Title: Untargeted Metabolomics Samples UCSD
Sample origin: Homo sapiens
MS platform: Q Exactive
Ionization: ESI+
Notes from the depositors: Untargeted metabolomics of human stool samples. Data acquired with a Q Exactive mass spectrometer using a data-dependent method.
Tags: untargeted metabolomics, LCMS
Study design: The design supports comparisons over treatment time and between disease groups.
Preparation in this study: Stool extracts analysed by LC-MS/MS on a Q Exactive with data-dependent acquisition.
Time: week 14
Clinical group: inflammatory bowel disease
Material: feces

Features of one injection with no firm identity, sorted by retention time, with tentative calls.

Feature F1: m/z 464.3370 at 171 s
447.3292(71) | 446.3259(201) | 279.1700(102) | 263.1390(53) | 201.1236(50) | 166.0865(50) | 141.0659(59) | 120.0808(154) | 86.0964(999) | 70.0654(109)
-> C27H46NO5+; most likely C27H45NO5 as [M+H]+. No structure assigned. (p = 0.76).
Ranked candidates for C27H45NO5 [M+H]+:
  CC1CCC2N(C1)CC1C(C(O)CC3(O)C1CC1C3CC(O)C3CC(O)CCC31C)C2(C)O (0.17)
  something else (0.83)
Peak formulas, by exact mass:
  70.0654 = C4H8N+
  86.0964 = C5H12N+
  120.0808 = C8H10N+
  166.0865 = C9H12NO2+
  446.3259 = C27H44NO4+ (H2O lost)

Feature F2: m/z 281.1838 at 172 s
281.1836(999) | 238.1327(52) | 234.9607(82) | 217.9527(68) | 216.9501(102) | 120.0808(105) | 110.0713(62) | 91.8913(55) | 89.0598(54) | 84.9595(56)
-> Ion formula C13H26N2NaO3+; adduct and structure open. This ion alone may not settle the call.

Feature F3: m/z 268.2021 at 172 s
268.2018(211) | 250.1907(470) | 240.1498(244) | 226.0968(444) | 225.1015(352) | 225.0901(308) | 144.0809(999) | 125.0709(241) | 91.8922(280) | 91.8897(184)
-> Mass differences fit H2O to 250.1907. Low-mass fragments fit 125.0709 C6H9N2O+.

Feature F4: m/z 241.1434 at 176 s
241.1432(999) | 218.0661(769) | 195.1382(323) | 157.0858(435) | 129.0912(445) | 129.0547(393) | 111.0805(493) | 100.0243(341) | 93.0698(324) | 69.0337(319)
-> Tentative composition C13H21O4+. (p = 0.69).
Peak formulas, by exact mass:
  69.0337 = C4H5O+
  93.0698 = C7H9+
  111.0805 = C7H11O+
  129.0547 = C6H9O3+
  129.0912 = C7H13O2+
  157.0858 = C8H13O3+ (C5H8O lost)
  195.1382 = C12H19O2+ (CH2O2 lost)
  241.1432 = C13H21O4+ (precursor)

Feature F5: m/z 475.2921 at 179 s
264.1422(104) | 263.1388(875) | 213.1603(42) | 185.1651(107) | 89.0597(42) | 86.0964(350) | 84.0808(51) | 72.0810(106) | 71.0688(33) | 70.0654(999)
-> Candidate ion formulas, none certain: C25H39N4O5+ (score 0.08, explains 90%). Low-mass fragments fit 86.0964 C5H12N+, 84.0808 C5H10N+, 72.0810 C4H10N+, 70.0654 C4H8N+.

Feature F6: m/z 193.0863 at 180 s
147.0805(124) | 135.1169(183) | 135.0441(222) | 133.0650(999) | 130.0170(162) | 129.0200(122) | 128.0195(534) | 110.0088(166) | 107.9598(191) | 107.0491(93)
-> Tentative composition C11H13O3+. Some main peaks are unassigned, so the spectrum may be mixed.

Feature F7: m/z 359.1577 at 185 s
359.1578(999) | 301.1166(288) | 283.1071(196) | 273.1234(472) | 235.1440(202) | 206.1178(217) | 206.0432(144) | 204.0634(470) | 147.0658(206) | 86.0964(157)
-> C17H24N2NaO5+; most likely C17H24N2O5 as [M+Na]+. No structure assigned. This scan alone may not settle the call. (p = 0.70).
Peak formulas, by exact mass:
  86.0964 = C5H12N+
  147.0658 = C6H11O4+
  204.0634 = C9H11NNaO3+
  206.0432 = C8H9NNaO4+
  206.1178 = C12H16NO2+
  235.1440 = C13H19N2O2+
  273.1234 = C15H17N2O3+ (C2H7NaO2 lost)
  301.1166 = C14H18N2NaO4+ (C3H6O lost)
  359.1578 = C17H24N2NaO5+ (precursor)

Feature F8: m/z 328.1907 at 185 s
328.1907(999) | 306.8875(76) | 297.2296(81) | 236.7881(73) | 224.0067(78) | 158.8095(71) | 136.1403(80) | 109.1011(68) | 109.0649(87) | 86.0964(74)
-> Tentative composition C20H26NO3+.

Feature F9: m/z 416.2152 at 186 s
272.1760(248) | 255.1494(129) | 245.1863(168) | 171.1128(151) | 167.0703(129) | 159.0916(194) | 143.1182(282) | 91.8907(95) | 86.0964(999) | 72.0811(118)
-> Candidate ion formulas, none certain: C20H31N3NaO5+ (score 0.13, explains 89%). Low-mass fragments fit 171.1128 C8H15N2O2+, 159.0916 C10H11N2+, 143.1182 C7H15N2O+, 86.0964 C5H12N+, 72.0811 C4H10N+.

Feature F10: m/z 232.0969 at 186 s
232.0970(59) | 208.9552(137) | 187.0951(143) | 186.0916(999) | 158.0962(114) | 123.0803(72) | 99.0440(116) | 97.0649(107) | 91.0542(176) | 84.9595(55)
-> C13H14NO3+; most likely C13H13NO3 as [M+H]+. No structure assigned. (p = 0.84).
Peak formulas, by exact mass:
  91.0542 = C7H7+
  97.0649 = C6H9O+
  99.0440 = C5H7O2+
  123.0803 = C8H11O+
  158.0962 = C11H12N+ (C2H2O3 lost)
  186.0916 = C12H12NO+ (CH2O2 lost)
  232.0970 = C13H14NO3+ (precursor)

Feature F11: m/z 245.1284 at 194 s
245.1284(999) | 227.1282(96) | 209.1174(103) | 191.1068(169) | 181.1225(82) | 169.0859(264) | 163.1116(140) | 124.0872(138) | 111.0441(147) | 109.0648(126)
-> Tentative composition C14H17N2O2+. This spectrum alone may not be enough to confirm it. (p = 0.72).
Ranked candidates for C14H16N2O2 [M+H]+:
  CC1(C)NC(C(=O)O)Cc2c1[nH]c1ccccc21 (0.25)
  CCC1NC(C(=O)O)Cc2c1[nH]c1ccccc21 (0.17)
  something else (0.58)
Peak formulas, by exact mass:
  109.0648 = C7H9O+
  111.0441 = C6H7O2+
  163.1116 = C11H15O+ (C3H2N2O lost)
  191.1068 = C12H15O2+ (C2H2N2 lost)
  245.1284 = C14H17N2O2+ (precursor)

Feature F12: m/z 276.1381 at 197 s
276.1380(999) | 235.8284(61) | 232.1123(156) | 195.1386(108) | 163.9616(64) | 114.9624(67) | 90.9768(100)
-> Tentative composition C19H18NO+. This scan alone may not settle the call.

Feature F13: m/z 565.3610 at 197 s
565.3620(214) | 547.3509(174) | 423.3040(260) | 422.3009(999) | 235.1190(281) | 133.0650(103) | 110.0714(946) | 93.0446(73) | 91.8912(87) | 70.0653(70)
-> Mass differences fit H2O to 547.3509. Low-mass fragments fit 110.0714 C5H8N3+, 93.0446 C5H5N2+, 70.0653 C4H8N+.

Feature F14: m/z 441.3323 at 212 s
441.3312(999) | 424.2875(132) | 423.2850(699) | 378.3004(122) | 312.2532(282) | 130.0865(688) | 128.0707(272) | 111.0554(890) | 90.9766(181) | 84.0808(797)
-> Tentative composition C24H45N2O5+. This ion alone may not settle the call. (p = 0.50).
Peak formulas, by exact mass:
  84.0808 = C5H10N+
  111.0554 = C5H7N2O+
  128.0707 = C6H10NO2+
  130.0865 = C6H12NO2+
  312.2532 = C18H34NO3+
  378.3004 = C23H40NO3+ (CH5NO2 lost)
  441.3312 = C24H45N2O5+ (precursor)

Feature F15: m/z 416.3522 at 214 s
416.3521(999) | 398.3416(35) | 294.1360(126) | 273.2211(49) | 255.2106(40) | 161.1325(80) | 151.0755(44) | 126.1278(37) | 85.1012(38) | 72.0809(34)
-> Ion formula C27H46NO2+; adduct and structure open. Class: Steroids and steroid derivatives. (p = 0.97).
Peak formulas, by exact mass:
  72.0809 = C4H10N+
  85.1012 = C6H13+
  126.1278 = C8H16N+
  151.0755 = C9H11O2+
  161.1325 = C12H17+
  255.2106 = C19H27+
  273.2211 = C19H29O+
  398.3416 = C27H44NO+ (H2O lost)
  416.3521 = C27H46NO2+ (precursor)
